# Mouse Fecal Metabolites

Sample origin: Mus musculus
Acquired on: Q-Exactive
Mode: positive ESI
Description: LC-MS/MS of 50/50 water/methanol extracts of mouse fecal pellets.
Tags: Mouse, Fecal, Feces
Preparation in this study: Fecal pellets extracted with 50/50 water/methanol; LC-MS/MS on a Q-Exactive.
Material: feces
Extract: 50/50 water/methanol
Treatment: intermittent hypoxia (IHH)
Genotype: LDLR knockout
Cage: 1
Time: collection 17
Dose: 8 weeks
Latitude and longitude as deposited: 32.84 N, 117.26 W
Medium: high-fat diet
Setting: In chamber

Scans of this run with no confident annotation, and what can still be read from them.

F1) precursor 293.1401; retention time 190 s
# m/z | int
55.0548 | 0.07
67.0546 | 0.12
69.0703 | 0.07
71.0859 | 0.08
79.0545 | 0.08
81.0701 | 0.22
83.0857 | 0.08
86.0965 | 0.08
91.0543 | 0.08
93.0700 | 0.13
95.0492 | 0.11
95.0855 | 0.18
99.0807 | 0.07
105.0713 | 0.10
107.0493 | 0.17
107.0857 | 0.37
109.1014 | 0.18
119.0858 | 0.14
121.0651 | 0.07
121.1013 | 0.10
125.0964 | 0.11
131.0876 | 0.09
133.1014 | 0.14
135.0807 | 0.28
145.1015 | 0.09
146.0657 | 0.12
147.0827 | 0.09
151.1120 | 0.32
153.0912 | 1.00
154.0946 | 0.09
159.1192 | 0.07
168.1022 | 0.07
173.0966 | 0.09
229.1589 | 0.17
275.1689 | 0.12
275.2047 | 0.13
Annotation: Ion formula probably C16H21O5+. This scan alone may not settle the call. Confidence 0.71.
Annotated peaks: 55.0548: C4H7+ | 67.0546: C5H7+ | 69.0703: C5H9+ | 71.0859: C5H11+ | 79.0545: C6H7+ | 81.0701: C6H9+ | 83.0857: C6H11+ | 91.0543: C7H7+ | 93.0700: C7H9+ | 95.0492: C6H7O+ | 95.0855: C7H11+ | 99.0807: C6H11O+ | 107.0493: C7H7O+ | 107.0857: C8H11+ | 109.1014: C8H13+ | 119.0858: C9H11+ | 121.0651: C8H9O+ | 121.1013: C9H13+ | 125.0964: C8H13O+ | 133.1014: C10H13+ | 135.0807: C9H11O+ | 145.1015: C11H13+ | 151.1120: C10H15O+ | 153.0912: C9H13O2+ | 173.0966: C12H13O+

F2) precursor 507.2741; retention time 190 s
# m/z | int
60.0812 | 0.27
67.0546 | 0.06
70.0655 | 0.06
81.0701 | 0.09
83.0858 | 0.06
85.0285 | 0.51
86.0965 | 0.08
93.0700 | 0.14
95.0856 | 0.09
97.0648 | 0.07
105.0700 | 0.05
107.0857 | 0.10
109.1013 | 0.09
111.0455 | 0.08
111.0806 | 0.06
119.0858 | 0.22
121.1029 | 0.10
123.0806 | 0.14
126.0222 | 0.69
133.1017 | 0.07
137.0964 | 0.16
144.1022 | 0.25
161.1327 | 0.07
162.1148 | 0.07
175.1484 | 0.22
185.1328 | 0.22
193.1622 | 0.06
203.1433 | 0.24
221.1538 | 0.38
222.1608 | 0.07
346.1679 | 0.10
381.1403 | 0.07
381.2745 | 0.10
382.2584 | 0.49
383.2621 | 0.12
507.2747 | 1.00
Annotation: Ion C23H43N2O8S+, likely [M+H]+ of C23H42N2O8S; structure open. Confidence 0.78.
Possible structures for C23H42N2O8S [M+H]+ (probability): C[N+](C)(C)CC(CC(=O)[O-])OC(=O)CCCCCCCC=CCCCC(=O)NCCS(=O)(=O)O (in silico), p=11% | something else, p=89%
Annotated peaks: 60.0812: C3H10N+ | 67.0546: C5H7+ | 70.0655: C4H8N+ | 81.0701: C6H9+ | 83.0858: C6H11+ | 85.0285: C4H5O2+ | 86.0965: C5H12N+ | 93.0700: C7H9+ | 95.0856: C7H11+ | 97.0648: C6H9O+ | 105.0700: C8H9+ | 107.0857: C8H11+ | 109.1013: C8H13+ | 111.0806: C7H11O+ | 119.0858: C9H11+ | 123.0806: C8H11O+ | 126.0222: C2H8NO3S+ | 133.1017: C10H13+ | 137.0964: C9H13O+ | 144.1022: C7H14NO2+ | 161.1327: C12H17+ | 175.1484: C13H19+ | 185.1328: C14H17+ | 203.1433: C14H19O+ | 221.1538: C14H21O2+ | 346.1679: C16H28NO5S+ | 381.2745: C21H37N2O4+ | 382.2584: C21H36NO5+ | 507.2747: precursor

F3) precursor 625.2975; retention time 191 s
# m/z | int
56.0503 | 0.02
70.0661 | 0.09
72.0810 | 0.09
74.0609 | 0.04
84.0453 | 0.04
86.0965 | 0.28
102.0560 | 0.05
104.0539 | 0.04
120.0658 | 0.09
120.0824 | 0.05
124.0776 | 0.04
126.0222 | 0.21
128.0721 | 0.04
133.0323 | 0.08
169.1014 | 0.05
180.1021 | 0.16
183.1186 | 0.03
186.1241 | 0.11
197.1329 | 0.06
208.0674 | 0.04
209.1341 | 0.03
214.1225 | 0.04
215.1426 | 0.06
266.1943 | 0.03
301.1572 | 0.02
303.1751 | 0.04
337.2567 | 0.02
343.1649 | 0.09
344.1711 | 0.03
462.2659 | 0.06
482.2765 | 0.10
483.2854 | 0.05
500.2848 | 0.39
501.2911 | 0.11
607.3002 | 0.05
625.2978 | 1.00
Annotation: Small ions: 169.1014 C13H13+, 120.0658 C4H10NO3+, 102.0560 C4H8NO2+, 86.0965 C5H12N+, 84.0453 C4H6NO+, 74.0609 C3H8NO+, 72.0810 C4H10N+, 70.0661 C4H8N+, 56.0503 C3H6N+. Formula: undetermined. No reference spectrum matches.

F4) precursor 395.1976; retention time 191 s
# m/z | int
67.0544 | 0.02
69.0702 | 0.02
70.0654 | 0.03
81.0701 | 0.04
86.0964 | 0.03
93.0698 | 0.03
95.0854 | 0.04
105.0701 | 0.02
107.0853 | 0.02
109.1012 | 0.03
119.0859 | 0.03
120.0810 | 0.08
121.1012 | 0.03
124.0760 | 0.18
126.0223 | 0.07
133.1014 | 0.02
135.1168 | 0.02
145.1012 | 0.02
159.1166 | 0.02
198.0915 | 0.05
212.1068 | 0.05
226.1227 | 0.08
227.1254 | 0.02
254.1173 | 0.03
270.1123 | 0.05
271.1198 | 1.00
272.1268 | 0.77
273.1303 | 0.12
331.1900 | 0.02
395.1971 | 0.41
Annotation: Ion formula probably C23H27N2O4+. Confidence 0.81.
Annotated peaks: 120.0810: C8H10N+ | 124.0760: C7H10NO+ | 198.0915: C13H12NO+ | 212.1068: C14H14NO+ | 226.1227: C15H16NO+ | 270.1123: C16H16NO3+ | 271.1198: C16H17NO3+• | 272.1268: C16H18NO3+ | 395.1971: precursor

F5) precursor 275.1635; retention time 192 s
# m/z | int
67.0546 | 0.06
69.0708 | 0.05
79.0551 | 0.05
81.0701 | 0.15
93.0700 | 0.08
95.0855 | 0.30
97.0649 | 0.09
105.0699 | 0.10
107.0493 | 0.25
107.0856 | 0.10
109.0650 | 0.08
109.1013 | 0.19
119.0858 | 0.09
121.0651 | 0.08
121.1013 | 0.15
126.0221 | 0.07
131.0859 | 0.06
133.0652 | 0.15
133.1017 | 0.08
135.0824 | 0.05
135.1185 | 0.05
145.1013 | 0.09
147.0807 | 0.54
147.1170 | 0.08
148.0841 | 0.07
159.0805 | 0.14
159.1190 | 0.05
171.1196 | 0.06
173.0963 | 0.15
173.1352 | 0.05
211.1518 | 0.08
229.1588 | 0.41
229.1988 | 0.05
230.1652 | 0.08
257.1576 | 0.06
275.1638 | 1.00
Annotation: [M+H]+ of C17H22O3; best candidate, uncertain: Podocarpic acid, CC1(C(=O)O)CCCC2(C)c3cc(O)ccc3CCC12. Class: Prenol lipids. Confidence 0.55.
Possible structures for C17H22O3 [M+H]+ (probability): Podocarpic acid, CC1(C(=O)O)CCCC2(C)c3cc(O)ccc3CCC12, p=55% | 13-Hydroxy-8,11,13-podocarpatrien-18-oic acid, CC1(C(=O)O)CCCC2(C)c3ccc(O)cc3CCC12, p=16% | something else, p=29%
Annotated peaks: 67.0546: C5H7+ | 69.0708: C5H9+ | 79.0551: C6H7+ | 81.0701: C6H9+ | 93.0700: C7H9+ | 95.0855: C7H11+ | 97.0649: C6H9O+ | 105.0699: C8H9+ | 107.0493: C7H7O+ | 107.0856: C8H11+ | 109.0650: C7H9O+ | 109.1013: C8H13+ | 119.0858: C9H11+ | 121.0651: C8H9O+ | 121.1013: C9H13+ | 131.0859: C10H11+ | 133.0652: C9H9O+ | 133.1017: C10H13+ | 145.1013: C11H13+ | 147.0807: C10H11O+ | 147.1170: C11H15+ | 159.0805: C11H11O+ | 173.0963: C12H13O+ | 229.1588: C16H21O+ loss of CH2O2 | 230.1652: C16H22O+• | 275.1638: precursor

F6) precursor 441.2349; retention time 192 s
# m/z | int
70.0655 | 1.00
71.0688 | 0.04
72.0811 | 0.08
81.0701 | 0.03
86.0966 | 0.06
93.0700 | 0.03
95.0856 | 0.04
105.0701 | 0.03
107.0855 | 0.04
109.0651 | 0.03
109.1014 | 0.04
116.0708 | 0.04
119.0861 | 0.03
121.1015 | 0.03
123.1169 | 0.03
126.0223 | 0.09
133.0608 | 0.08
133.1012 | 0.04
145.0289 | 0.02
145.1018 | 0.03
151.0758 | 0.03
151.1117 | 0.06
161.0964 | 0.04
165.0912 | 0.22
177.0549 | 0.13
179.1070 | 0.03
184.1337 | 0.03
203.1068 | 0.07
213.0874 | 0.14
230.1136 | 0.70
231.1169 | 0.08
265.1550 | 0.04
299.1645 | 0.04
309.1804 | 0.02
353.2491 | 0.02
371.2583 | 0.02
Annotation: Ion C20H33N4O7+, likely [M+H]+ of C20H32N4O7; structure open. Confidence 0.80.
Annotated peaks: 70.0655: C4H8N+ | 72.0811: C4H10N+ | 86.0966: C5H12N+ | 95.0856: C7H11+ | 133.0608: C4H9N2O3+ | 151.1117: C10H15O+ | 165.0912: C10H13O2+ | 177.0549: C10H9O3+ | 203.1068: C13H15O2+ | 213.0874: C9H13N2O4+ | 230.1136: C9H16N3O4+

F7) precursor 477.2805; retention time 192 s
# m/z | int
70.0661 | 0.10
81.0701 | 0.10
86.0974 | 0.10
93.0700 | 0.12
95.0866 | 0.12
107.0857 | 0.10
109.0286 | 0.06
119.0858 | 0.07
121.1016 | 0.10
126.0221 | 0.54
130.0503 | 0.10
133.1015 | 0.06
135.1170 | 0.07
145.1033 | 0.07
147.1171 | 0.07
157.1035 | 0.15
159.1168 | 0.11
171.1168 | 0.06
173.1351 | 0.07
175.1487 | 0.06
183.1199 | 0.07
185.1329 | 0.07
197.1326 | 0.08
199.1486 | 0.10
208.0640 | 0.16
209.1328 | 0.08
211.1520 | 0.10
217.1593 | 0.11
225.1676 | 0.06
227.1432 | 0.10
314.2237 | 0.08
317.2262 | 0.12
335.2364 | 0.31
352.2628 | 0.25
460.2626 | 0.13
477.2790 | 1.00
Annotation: Small ions: 171.1168 C13H15+, 159.1168 C12H15+, 147.1171 C11H15+, 135.1170 C10H15+, 133.1015 C10H13+, 130.0503 C5H8NO3+, 121.1016 C9H13+, 119.0858 C9H11+, 107.0857 C8H11+, 95.0866 C7H11+, 93.0700 C7H9+, 86.0974 C5H12N+, 81.0701 C6H9+, 70.0661 C4H8N+. Formula: undetermined. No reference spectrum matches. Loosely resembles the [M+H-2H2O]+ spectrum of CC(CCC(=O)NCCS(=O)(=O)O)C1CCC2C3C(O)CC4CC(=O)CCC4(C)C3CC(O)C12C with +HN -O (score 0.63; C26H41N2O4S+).

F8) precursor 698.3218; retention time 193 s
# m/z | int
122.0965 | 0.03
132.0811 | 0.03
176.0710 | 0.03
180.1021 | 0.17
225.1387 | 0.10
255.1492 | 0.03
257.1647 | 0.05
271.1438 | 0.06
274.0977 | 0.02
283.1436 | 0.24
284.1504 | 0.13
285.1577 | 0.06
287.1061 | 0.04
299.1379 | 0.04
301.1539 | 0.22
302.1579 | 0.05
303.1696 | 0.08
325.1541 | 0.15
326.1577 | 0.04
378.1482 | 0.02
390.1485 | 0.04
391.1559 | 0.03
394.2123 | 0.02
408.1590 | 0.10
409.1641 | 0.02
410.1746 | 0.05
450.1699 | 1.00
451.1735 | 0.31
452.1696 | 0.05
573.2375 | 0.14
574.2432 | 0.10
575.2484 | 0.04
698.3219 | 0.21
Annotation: Ion C35H48N5O8S+, likely [M+H]+ of C35H47N5O8S; structure open. Confidence 0.85.
Annotated peaks: 180.1021: C10H14NO2+ | 257.1647: C16H21N2O+ | 303.1696: C17H23N2O3+ | 408.1590: C19H26N3O5S+ | 452.1696: C25H26NO7+ | 573.2375: C28H37N4O7S+ | 698.3219: precursor

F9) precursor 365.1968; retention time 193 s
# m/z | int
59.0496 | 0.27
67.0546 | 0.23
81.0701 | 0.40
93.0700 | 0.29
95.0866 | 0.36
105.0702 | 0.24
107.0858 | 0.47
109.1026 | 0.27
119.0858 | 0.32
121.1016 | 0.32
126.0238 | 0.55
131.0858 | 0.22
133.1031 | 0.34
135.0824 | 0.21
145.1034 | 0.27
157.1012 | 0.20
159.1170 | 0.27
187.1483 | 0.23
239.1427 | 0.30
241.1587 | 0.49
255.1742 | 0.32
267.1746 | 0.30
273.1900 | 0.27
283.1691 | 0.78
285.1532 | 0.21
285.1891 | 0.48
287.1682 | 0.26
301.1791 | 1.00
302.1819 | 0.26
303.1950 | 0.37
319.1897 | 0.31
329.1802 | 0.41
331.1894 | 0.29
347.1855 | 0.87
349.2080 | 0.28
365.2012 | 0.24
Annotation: Mass differences fit H2O to 347.1855, CH2O2 to 319.1897, CH2O2 + H2O to 301.1791. Small ions: 159.1170 C12H15+, 157.1012 C12H13+, 131.0858 C10H11+, 121.1016 C9H13+, 119.0858 C9H11+, 107.0858 C8H11+, 105.0702 C8H9+, 95.0866 C7H11+, 93.0700 C7H9+, 81.0701 C6H9+, 67.0546 C5H7+, 59.0496 C3H7O+. Formula: undetermined. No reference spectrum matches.

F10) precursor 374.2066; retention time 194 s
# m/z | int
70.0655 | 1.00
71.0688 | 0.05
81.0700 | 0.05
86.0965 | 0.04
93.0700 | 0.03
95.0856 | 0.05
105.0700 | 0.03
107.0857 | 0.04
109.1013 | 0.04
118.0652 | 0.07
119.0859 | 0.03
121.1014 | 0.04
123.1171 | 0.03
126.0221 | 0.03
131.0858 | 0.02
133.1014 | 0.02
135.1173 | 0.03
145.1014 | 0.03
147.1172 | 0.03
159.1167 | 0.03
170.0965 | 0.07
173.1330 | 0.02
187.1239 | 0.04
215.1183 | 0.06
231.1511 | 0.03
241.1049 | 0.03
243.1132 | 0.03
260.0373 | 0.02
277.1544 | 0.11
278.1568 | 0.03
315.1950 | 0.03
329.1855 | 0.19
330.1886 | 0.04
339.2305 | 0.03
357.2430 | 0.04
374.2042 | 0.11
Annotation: Ion C20H28N3O4+, likely [M+H]+ of C20H27N3O4; structure open. Confidence 0.74.
Annotated peaks: 70.0655: C4H8N+ | 81.0700: C6H9+ | 86.0965: C5H12N+ | 95.0856: C7H11+ | 118.0652: C8H8N+ | 170.0965: C12H12N+ | 187.1239: C12H15N2+ | 215.1183: C13H15N2O+ | 277.1544: C15H21N2O3+ loss of C5H7NO | 329.1855: C19H25N2O3+ loss of CH3NO | 374.2042: precursor

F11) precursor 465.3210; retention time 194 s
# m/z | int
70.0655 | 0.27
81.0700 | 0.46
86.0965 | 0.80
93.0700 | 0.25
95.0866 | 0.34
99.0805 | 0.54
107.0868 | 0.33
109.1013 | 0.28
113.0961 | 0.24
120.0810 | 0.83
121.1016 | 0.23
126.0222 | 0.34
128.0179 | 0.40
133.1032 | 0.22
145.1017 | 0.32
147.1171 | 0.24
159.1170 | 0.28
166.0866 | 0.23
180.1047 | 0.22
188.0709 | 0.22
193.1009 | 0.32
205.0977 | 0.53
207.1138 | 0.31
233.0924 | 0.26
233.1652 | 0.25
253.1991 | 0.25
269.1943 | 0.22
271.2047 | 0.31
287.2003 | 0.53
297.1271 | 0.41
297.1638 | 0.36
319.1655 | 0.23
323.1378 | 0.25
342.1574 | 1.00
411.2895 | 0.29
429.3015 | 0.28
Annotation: Mass differences fit 2 H2O to 429.3015, 3 H2O to 411.2895. Small ions: 159.1170 C12H15+, 147.1171 C11H15+, 145.1017 C11H13+, 121.1016 C9H13+, 120.0810 C8H10N+, 109.1013 C8H13+, 107.0868 C8H11+, 95.0866 C7H11+, 93.0700 C7H9+, 86.0965 C5H12N+, 81.0700 C6H9+, 70.0655 C4H8N+. Formula: undetermined. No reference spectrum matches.

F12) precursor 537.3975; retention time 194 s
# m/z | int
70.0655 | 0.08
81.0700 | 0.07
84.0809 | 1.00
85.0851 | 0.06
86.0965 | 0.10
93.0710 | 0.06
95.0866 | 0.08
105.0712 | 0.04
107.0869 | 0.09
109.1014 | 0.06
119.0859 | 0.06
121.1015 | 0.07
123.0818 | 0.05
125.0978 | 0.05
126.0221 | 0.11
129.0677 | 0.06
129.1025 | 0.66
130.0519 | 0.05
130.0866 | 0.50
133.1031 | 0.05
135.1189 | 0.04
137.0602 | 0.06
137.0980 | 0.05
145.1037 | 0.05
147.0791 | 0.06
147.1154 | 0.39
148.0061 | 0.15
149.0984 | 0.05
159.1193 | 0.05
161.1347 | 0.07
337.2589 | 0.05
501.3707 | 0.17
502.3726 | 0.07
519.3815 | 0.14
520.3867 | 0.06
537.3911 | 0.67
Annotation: Small ions: 121.1015 C9H13+, 119.0859 C9H11+, 109.1014 C8H13+, 107.0869 C8H11+, 95.0866 C7H11+, 93.0710 C7H9+, 86.0965 C5H12N+, 84.0809 C5H10N+, 81.0700 C6H9+, 70.0655 C4H8N+. Formula: undetermined. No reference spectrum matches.

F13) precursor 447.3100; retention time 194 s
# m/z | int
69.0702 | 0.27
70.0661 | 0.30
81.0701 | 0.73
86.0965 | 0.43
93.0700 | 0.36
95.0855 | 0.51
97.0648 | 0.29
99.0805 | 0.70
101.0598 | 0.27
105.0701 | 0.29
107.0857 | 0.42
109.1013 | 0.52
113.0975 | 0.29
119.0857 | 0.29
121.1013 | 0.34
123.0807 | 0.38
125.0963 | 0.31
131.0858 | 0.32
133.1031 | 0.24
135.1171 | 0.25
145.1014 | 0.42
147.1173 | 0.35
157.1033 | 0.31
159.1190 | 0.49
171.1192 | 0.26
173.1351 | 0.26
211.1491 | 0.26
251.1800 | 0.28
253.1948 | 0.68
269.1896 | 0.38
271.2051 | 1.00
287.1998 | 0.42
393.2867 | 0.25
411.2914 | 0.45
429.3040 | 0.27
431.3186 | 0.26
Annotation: Mass differences fit 2 H2O to 411.2914. Small ions: 147.1173 C11H15+, 145.1014 C11H13+, 135.1171 C10H15+, 131.0858 C10H11+, 121.1013 C9H13+, 119.0857 C9H11+, 109.1013 C8H13+, 107.0857 C8H11+, 105.0701 C8H9+, 95.0855 C7H11+, 93.0700 C7H9+, 86.0965 C5H12N+, 81.0701 C6H9+, 70.0661 C4H8N+, 69.0702 C5H9+. Formula: undetermined. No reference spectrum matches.

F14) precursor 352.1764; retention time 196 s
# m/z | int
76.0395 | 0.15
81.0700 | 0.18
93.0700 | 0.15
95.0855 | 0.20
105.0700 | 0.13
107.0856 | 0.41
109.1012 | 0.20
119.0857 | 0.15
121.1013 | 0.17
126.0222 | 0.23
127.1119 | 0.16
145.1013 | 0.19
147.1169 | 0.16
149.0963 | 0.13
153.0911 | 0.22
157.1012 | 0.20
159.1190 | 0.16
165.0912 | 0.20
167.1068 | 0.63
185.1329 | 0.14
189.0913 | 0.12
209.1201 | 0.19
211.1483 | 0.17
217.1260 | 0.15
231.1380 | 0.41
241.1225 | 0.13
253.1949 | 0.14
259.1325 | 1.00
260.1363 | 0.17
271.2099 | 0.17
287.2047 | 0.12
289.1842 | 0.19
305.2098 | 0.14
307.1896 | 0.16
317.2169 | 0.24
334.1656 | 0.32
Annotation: Ion C15H30NO6S+, likely [M+H]+ of C15H29NO6S; structure open. Confidence 0.80.
Possible structures for C15H29NO6S [M+H]+ (probability): O=C(O)CCCCCCCCCCCC(=O)NCCS(=O)(=O)O (in silico), p=16% | something else, p=84%
Annotated peaks: 76.0395: C2H6NO2+ | 81.0700: C6H9+ | 93.0700: C7H9+ | 95.0855: C7H11+ | 105.0700: C8H9+ | 107.0856: C8H11+ | 109.1012: C8H13+ | 119.0857: C9H11+ | 121.1013: C9H13+ | 126.0222: C2H8NO3S+ | 127.1119: C8H15O+ | 145.1013: C11H13+ | 147.1169: C11H15+ | 149.0963: C10H13O+ | 153.0911: C9H13O2+ | 157.1012: C12H13+ | 165.0912: C10H13O2+ | 167.1068: C10H15O2+ | 185.1329: C14H17+ | 189.0913: C12H13O2+ | 209.1201: C9H21O3S+ | 217.1260: C11H21O2S+

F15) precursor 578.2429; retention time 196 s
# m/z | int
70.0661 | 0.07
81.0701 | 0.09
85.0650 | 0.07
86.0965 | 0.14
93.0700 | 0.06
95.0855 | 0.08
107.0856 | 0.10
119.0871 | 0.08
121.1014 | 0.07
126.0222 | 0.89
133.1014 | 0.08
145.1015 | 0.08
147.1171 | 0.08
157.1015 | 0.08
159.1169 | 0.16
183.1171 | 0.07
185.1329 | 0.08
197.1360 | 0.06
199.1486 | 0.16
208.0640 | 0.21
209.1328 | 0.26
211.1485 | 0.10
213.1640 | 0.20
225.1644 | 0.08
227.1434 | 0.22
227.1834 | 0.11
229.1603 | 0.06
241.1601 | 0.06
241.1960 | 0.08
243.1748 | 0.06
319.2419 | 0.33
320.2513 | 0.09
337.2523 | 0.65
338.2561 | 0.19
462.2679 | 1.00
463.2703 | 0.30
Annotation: Tentatively 3-Sulfocholyltaurine, CC(CCC(=O)NCCS(=O)(=O)O)C1CCC2C3C(O)CC4CC(OS(=O)(=O)O)CCC4(C)C3CC(O)C12C or a related isomer (C26H45NO10S2, [M+H-H2O]+). Class: Steroids and steroid derivatives. Confidence 0.52.
Possible structures (probability): 3-Sulfocholyltaurine, CC(CCC(=O)NCCS(=O)(=O)O)C1CCC2C3C(O)CC4CC(OS(=O)(=O)O)CCC4(C)C3CC(O)C12C as [M+H-H2O]+, p=20% | CC(CCC(=O)NCCS(=O)(=O)O)C1CCC2C3C(OS(=O)(=O)O)CC4CC(O)CCC4(C)C3CC(O)C12C as [M+H-H2O]+, p=7% | CC(CCC(=O)NCCS(=O)(=O)O)C1CCC2C3C(O)C=C4CC(OS(=O)(=O)O)CCC4(C)C3CCC12C as [M+H]+, p=6% | something else, p=67%
Annotated peaks: 70.0661: C4H8N+ | 81.0701: C6H9+ | 85.0650: C5H9O+ | 86.0965: C5H12N+ | 93.0700: C7H9+ | 95.0855: C7H11+ | 107.0856: C8H11+ | 121.1014: C9H13+ | 126.0222: C2H8NO3S+ | 133.1014: C10H13+ | 145.1015: C11H13+ | 147.1171: C11H15+ | 157.1015: C12H13+ | 159.1169: C12H15+ | 183.1171: C14H15+ | 185.1329: C14H17+ | 197.1360: C12H21S+ | 199.1486: C15H19+ | 208.0640: C7H14NO4S+ | 209.1328: C16H17+ | 211.1485: C16H19+ | 213.1640: C16H21+ | 225.1644: C17H21+ | 227.1434: C16H19O+ | 227.1834: C14H27S+ | 229.1603: C16H21O+ | 241.1601: C17H21O+ | 241.1960: C18H25+ | 243.1748: C17H23O+ | 319.2419: C24H31+ | 337.2523: C24H33O+

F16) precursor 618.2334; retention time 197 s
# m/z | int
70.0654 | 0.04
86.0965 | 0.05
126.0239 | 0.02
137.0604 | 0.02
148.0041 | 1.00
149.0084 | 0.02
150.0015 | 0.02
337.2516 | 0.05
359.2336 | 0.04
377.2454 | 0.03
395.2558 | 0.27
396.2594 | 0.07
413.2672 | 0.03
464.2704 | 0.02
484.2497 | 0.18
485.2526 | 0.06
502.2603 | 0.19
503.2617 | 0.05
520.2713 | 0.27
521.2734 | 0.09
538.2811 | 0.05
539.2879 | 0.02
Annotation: Tentatively 3-Sulfocholyltaurine, CC(CCC(=O)NCCS(=O)(=O)O)C1CCC2C3C(O)CC4CC(OS(=O)(=O)O)CCC4(C)C3CC(O)C12C or a related isomer (C26H45NO10S2, [M+Na]+). Confidence 0.52.
Possible structures for C26H45NO10S2 [M+Na]+ (probability): 3-Sulfocholyltaurine, CC(CCC(=O)NCCS(=O)(=O)O)C1CCC2C3C(O)CC4CC(OS(=O)(=O)O)CCC4(C)C3CC(O)C12C, p=14% | CC(CCC(=O)NCCS(=O)(=O)O)C1CCC2C3C(OS(=O)(=O)O)CC4CC(O)CCC4(C)C3CC(O)C12C, p=9% | CC(CCC(=O)NCCS(=O)(=O)O)C1CCC2C3C(OS(=O)(=O)O)C(O)C4CC(O)CCC4(C)C3CCC12C, p=7% | something else, p=70%
Annotated peaks: 70.0654: C4H8N+ | 86.0965: C5H12N+ | 520.2713: C26H43NNaO6S+ loss of H2O4S | 538.2811: C26H45NNaO7S+ loss of SO3
